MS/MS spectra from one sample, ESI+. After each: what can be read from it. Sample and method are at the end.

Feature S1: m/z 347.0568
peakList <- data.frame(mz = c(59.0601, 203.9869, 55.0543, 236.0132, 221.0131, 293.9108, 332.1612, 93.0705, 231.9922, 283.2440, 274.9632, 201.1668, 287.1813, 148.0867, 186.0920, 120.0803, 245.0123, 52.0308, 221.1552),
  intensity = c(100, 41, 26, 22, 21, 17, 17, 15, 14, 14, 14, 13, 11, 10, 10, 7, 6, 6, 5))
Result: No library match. No formula scored well. By mass alone: 120.0803 C8H10N+, 93.0705 C7H9+, 59.0601 C2H7N2+, 55.0543 C4H7+.

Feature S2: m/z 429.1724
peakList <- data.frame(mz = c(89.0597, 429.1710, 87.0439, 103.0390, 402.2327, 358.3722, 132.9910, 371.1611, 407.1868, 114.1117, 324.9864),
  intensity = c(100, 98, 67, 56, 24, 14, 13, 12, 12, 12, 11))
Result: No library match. Tentative formulas, best first: C15H29N2O12+ (50% of fragment height). By mass alone: 103.0390 C4H7O3+, 89.0597 C4H9O2+, 87.0439 C4H7O2+.

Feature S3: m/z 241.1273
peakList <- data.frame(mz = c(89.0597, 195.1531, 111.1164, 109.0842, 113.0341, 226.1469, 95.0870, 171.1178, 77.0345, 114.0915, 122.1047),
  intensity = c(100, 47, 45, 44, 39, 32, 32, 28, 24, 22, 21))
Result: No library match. No formula scored well. Mass differences fit C5H8O4 to 109.0842. By mass alone: 114.0915 C6H12NO+, 113.0341 C4H5N2O2+, 89.0597 C4H9O2+.

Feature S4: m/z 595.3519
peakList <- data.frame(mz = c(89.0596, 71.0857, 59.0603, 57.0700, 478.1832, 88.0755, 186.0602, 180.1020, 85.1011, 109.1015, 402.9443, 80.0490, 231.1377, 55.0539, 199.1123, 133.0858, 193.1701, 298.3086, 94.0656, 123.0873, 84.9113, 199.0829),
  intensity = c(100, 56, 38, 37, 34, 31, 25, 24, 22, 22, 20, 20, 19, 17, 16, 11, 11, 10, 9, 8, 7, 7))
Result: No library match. No formula scored well. By mass alone: 133.0858 C6H13O3+, 109.1015 C8H13+, 94.0656 C6H8N+, 89.0596 C4H9O2+, 88.0755 C4H10NO+, 85.1011 C6H13+, 80.0490 C5H6N+, 71.0857 C5H11+, 59.0603 C2H7N2+, 57.0700 C4H9+, 55.0539 C4H7+.

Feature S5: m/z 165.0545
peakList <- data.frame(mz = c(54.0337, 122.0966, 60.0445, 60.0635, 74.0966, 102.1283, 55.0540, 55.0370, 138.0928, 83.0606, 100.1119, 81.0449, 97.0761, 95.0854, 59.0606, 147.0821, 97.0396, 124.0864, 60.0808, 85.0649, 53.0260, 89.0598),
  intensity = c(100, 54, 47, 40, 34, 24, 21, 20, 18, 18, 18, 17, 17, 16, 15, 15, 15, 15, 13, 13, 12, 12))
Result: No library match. No formula scored well. By mass alone: 97.0396 C4H5N2O+, 89.0598 C4H9O2+, 85.0649 C5H9O+, 83.0606 C4H7N2+, 60.0808 C3H10N+, 60.0445 C2H6NO+, 59.0606 C2H7N2+, 55.0540 C4H7+, 54.0337 C3H4N+.

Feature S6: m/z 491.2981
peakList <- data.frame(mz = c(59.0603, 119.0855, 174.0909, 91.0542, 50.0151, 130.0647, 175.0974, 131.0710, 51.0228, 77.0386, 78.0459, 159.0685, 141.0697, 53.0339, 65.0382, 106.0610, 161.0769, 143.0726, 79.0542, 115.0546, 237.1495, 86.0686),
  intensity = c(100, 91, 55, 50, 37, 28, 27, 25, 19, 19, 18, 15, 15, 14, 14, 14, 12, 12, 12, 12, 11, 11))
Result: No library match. Tentative formulas, best first: C24H39N6O5+ (93% of fragment height). By mass alone: 141.0697 C11H9+, 131.0710 C6H11O3+, 130.0647 C9H8N+, 119.0855 C9H11+, 115.0546 C9H7+, 91.0542 C7H7+, 79.0542 C6H7+, 77.0386 C6H5+, 65.0382 C5H5+, 59.0603 C2H7N2+, 51.0228 C4H3+.

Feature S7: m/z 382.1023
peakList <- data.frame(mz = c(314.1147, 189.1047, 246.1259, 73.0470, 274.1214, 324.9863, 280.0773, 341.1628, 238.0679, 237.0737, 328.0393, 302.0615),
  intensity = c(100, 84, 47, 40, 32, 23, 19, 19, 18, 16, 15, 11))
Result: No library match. No formula scored well.

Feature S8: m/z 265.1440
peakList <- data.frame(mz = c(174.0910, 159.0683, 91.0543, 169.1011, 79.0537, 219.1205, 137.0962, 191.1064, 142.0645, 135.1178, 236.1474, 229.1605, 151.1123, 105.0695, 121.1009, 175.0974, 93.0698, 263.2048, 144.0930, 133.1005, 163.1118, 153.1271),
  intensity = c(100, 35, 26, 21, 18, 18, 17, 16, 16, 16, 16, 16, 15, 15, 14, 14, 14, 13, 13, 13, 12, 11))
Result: The ion is C15H21O4+.
Structure candidates, most likely first: Hymenoxon, C=C1C(=O)OC2CC(C)C3CC(O)OC(O)C3(C)CC12 as [M+H-H2O]+: 14% | Blennin B, CC1=C2CC(C)(C)CC2C(O)C2=C(C1)C(=O)OC2O as [M+H]+: 6% | O=CCCCC=C(C=O)CCC=C(C=O)CCC=O as [M+H]+: 4% | other: 76%
Fragment ions: 79.0537 C6H7+ | 91.0543 C7H7+ | 93.0698 C7H9+ | 105.0695 C8H9+ | 121.1009 C9H13+ | 133.1005 C10H13+ | 135.1178 C10H15+ | 137.0962 C9H13O+ | 144.0930 C11H12+• | 151.1123 C10H15O+ | 153.1271 C10H17O+ | 163.1118 C11H15O+ | 169.1011 C13H13+ loss of C2H8O4 | 191.1064 C12H15O2+ loss of C3H6O2

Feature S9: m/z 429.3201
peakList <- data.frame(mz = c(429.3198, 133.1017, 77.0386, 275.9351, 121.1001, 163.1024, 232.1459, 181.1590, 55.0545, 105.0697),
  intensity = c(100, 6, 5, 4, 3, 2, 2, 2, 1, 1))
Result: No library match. No formula scored well. By mass alone: 133.1017 C10H13+, 105.0697 C8H9+, 77.0386 C6H5+, 55.0545 C4H7+.

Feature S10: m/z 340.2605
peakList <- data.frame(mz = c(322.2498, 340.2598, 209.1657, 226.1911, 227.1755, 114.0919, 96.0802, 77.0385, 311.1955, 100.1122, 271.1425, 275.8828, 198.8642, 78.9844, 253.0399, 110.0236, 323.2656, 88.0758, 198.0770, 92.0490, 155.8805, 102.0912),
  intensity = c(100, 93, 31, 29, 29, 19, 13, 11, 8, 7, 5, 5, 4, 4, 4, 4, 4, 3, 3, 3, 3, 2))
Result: Likely O=C1CCCCCNC(=O)CCCCCNC(=O)CCCCCN1 (C18H33N3O3, [M+H]+).
Structure candidates for C18H33N3O3 [M+H]+, most likely first: O=C1CCCCCNC(=O)CCCCCNC(=O)CCCCCN1: 71% | other: 29%
Fragment ions: 77.0385 C6H5+ | 96.0802 C6H10N+ | 100.1122 C6H14N+ | 110.0236 C5H4NO2+ | 114.0919 C6H12NO+ | 209.1657 C12H21N2O+ | 226.1911 C12H24N3O+ | 227.1755 C12H23N2O2+ | 322.2498 C18H32N3O2+ loss of H2O | 340.2598 C18H34N3O3+ (precursor)

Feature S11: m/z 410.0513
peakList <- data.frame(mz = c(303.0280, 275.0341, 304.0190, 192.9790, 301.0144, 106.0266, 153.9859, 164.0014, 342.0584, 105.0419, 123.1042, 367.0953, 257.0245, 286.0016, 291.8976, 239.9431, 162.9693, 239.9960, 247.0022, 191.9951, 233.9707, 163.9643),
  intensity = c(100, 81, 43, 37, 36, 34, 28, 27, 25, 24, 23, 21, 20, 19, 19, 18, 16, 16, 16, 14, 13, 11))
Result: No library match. No formula scored well.

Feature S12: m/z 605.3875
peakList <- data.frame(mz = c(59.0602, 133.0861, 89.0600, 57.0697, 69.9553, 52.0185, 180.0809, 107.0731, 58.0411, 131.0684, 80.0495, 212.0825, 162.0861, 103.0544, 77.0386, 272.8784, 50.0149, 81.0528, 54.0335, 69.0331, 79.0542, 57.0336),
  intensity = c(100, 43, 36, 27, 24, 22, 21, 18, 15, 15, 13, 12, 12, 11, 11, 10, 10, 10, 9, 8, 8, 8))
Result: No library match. No formula scored well. By mass alone: 133.0861 C6H13O3+, 103.0544 C8H7+, 89.0600 C4H9O2+, 80.0495 C5H6N+, 79.0542 C6H7+, 77.0386 C6H5+, 59.0602 C2H7N2+, 57.0697 C4H9+, 57.0336 C3H5O+, 54.0335 C3H4N+, 52.0185 C3H2N+.

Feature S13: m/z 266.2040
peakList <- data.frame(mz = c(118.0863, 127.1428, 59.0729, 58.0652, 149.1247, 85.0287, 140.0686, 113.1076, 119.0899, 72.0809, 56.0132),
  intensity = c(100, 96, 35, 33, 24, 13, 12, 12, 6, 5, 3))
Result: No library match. No formula scored well. By mass alone: 58.0652 C3H8N+.

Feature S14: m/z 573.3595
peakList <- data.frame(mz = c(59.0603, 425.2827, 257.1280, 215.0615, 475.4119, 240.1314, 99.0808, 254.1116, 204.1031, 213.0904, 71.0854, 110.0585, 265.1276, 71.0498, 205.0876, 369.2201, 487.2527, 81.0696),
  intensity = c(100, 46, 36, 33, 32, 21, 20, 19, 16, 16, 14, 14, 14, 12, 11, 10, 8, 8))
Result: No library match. No formula scored well. By mass alone: 99.0808 C6H11O+, 81.0696 C6H9+, 71.0854 C5H11+, 71.0498 C4H7O+, 59.0603 C2H7N2+.

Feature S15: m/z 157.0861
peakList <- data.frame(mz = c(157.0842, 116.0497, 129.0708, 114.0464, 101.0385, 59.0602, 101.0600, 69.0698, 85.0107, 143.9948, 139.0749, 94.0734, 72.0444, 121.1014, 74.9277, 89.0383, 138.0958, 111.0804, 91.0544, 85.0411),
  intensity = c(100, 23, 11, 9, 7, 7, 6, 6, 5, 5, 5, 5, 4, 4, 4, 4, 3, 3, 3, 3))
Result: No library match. No formula scored well. Mass differences fit H2O to 139.0749, CH2O2 to 111.0804. By mass alone: 111.0804 C7H11O+, 101.0600 C5H9O2+, 91.0544 C7H7+, 69.0698 C5H9+.
